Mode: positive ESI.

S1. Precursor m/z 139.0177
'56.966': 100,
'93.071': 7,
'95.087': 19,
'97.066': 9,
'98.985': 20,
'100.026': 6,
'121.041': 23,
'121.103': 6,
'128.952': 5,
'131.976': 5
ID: Probably not a sample metabolite as such: calcium adduct ion, CaC4H7N2O+. This scan alone may not settle the call. Estimated probability 0.90. Elutes at 2.4 min.

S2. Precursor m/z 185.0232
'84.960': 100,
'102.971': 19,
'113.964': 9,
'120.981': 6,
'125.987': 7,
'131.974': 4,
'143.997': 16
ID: Probably not a sample metabolite as such: calcium adduct ion, CaC6H8N3Na+. Estimated probability 0.73. Elutes at 2.4 min.

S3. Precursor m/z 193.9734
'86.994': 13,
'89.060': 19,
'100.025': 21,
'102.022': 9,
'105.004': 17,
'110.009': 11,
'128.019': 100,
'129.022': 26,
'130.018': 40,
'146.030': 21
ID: Unknown. Elutes at 2.4 min.

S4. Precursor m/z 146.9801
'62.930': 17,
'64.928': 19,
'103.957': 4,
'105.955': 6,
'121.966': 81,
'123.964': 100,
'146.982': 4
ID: Likely inorganic or metal-containing ion. Estimated probability 0.80. Elutes at 2.4 min.

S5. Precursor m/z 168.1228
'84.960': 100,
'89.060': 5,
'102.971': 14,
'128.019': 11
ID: Composition C6H18NO4+; not identified further. Some main peaks are unassigned, so the spectrum may be mixed. Elutes at 2.4 min.

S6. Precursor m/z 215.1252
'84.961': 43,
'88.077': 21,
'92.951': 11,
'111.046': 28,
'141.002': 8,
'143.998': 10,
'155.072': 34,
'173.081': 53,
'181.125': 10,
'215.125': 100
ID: Not annotated. Elutes at 2.4 min.

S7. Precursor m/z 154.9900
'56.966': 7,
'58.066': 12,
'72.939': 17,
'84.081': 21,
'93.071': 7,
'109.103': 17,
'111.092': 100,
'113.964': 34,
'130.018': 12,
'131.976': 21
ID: No confident match or formula. Elutes at 2.5 min.

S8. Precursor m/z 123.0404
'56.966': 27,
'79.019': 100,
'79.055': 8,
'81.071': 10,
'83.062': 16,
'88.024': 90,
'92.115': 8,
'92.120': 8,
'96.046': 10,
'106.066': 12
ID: No confident match or formula. Elutes at 2.5 min.

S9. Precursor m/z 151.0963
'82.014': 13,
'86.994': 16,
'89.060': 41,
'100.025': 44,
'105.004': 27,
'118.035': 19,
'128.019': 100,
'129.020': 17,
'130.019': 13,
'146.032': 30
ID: Composition C6H15O4+; not identified further. Some main peaks are unassigned, so the spectrum may be mixed. Elutes at 2.5 min.

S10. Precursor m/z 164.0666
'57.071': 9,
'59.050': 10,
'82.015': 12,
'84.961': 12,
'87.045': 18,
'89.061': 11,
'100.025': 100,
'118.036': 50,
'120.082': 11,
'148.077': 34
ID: Probably not a sample metabolite as such: magnesium adduct ion, MgC6H10N3O+. This scan alone may not settle the call. Estimated probability 0.88. Elutes at 2.5 min.

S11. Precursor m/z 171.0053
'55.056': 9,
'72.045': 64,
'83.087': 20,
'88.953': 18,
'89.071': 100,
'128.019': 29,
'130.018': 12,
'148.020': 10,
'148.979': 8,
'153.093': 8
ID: Not annotated. Elutes at 2.5 min.

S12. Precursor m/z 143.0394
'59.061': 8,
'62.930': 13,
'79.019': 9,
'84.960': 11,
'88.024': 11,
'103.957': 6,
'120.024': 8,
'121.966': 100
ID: No confident match or formula. Elutes at 2.5 min.

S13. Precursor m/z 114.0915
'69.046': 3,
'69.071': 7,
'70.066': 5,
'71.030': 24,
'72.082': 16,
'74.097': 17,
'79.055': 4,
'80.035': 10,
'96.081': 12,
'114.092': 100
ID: Likely formula C6H11NO ([M+H]+, ion C6H12NO+). Estimated probability 0.98. Elutes at 2.5 min.
Structure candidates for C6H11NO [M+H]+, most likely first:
Caprolactam, OC1=NCCCCC1, p=0.39
azepan-4-one, O=C1CCCNCC1, p=0.03
2-Acetylpyrrolidine, CC(=O)C1CCCN1, p=0.03
none of these, p=0.55
Assigned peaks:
m/z 69.071 C5H9+ (CH3NO lost)
m/z 70.066 C4H8N+ (C2H4O lost)
m/z 72.082 C4H10N+ (C2H2O lost)
m/z 79.055 C6H7+ (H2O + NH3 lost)
m/z 96.081 C6H10N+ (H2O lost)
m/z 114.092 precursor

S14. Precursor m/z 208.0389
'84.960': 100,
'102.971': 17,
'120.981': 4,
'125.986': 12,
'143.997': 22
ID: Probably not a sample metabolite as such: calcium adduct ion, CaC7H10N3O2+. Estimated probability 0.80. Elutes at 2.6 min.

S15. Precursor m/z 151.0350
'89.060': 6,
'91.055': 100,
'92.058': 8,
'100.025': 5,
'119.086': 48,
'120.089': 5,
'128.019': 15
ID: Probably not a sample metabolite as such: magnesium adduct ion, MgC5H7N2O2+. This scan alone may not settle the call. Estimated probability 0.76. Elutes at 2.6 min.

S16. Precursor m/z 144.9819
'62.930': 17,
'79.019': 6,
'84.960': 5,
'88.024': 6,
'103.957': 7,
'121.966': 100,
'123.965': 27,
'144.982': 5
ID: Likely inorganic or metal-containing ion. Estimated probability 0.80. Elutes at 2.6 min.

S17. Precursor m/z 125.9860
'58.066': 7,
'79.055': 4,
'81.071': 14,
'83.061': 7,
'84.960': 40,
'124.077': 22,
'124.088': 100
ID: No confident match or formula. Elutes at 2.6 min.

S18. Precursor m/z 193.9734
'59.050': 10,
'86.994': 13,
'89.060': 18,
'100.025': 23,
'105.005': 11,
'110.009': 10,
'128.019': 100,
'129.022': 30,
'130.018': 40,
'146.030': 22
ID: Unassigned. Elutes at 2.6 min.

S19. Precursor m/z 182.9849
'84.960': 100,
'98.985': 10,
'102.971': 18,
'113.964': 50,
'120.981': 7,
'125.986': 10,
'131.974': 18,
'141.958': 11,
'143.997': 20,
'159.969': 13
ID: Likely inorganic or metal-containing ion. This scan alone may not settle the call. Estimated probability 0.78. Elutes at 2.6 min.

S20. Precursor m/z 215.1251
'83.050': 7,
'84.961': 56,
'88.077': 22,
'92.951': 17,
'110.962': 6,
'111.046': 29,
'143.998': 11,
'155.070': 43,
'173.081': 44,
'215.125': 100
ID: Not annotated. Elutes at 2.6 min.

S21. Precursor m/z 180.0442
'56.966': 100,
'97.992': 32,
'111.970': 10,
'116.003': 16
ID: Probably not a sample metabolite as such: calcium adduct ion, CaC6H10N3O+. Estimated probability 0.90. Elutes at 2.6 min.

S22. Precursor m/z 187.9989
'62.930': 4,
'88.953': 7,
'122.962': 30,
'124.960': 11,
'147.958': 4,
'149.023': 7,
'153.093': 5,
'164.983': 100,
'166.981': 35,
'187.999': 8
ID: Likely inorganic or metal-containing ion. Estimated probability 0.80. Elutes at 2.6 min.

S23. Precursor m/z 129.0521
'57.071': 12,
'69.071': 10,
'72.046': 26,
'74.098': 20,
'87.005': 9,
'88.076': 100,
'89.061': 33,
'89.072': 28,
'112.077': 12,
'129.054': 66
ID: Low-mass fragments fit 89.061 C4H9O2+, 57.071 C4H9+. Elutes at 2.6 min.

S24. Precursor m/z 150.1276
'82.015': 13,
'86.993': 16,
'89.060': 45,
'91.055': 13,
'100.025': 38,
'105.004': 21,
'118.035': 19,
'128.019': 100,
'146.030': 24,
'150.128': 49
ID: Mass differences fit C3H9N to 91.055. Low-mass fragments fit 91.055 C7H7+. Elutes at 2.6 min.

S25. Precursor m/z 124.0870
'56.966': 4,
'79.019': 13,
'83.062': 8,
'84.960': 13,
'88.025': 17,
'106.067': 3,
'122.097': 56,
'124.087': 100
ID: Low-mass fragments fit 83.062 C4H7N2+. Elutes at 2.7 min.

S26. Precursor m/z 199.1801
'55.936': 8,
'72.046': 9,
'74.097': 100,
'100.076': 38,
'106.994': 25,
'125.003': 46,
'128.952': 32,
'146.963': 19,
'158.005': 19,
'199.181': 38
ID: Likely formula C11H22N2O ([M+H]+, ion C11H23N2O+). Elutes at 2.7 min.

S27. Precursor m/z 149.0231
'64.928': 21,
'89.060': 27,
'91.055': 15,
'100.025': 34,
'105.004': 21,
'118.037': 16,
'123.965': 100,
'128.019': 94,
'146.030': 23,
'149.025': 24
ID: Ion formula probably C8H5O3+. The call may need more than this one scan. Some main peaks are unassigned, so the spectrum may be mixed. Elutes at 2.7 min.

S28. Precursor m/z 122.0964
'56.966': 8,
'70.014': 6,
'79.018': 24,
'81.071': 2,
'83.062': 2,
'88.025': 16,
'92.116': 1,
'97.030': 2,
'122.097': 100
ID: Ion formula probably C8H12N+. This scan alone may not settle the call. Elutes at 2.7 min.

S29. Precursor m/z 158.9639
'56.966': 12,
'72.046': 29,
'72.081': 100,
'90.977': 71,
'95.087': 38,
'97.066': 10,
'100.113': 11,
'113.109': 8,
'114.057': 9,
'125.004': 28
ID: Unassigned. Elutes at 2.7 min.

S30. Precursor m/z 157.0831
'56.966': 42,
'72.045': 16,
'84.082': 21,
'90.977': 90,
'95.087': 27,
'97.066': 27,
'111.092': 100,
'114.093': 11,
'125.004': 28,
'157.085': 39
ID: Low-mass fragments fit 111.092 C6H11N2+. Elutes at 2.7 min.

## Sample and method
Organism listed for the study: Law enforcement seizures, Powder
Study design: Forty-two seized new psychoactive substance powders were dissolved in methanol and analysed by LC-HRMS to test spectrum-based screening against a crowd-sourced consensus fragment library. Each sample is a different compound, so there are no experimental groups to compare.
Extract: methanol
Material: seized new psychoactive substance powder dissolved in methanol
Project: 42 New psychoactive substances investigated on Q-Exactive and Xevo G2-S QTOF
